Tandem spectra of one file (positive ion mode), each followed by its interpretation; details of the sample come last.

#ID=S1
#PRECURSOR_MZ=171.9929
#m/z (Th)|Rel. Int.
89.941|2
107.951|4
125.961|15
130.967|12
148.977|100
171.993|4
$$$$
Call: Likely inorganic or metal-containing ion. RT = 35 s

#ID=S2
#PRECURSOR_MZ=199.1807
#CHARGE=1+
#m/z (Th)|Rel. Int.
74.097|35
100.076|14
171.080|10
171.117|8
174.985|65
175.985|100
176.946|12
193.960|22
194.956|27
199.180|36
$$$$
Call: Best ion formula, uncertain: C11H23N2O+. This scan alone may not settle the call. RT = 39 s

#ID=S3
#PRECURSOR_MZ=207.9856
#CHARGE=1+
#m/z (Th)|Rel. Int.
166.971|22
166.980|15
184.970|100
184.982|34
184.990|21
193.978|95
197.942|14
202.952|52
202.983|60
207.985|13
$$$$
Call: Likely inorganic or metal-containing ion. RT = 40 s

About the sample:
Listed for the study as a whole: Synechococcus, environmental samples
Mass spectrometer: Orbitrap QExactive HF
Preparation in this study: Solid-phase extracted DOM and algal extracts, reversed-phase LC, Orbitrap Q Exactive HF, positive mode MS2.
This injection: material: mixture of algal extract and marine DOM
Title: DOM Interlab-LCMS 2021 - lab15
Keywords: DOM, Interlab Study
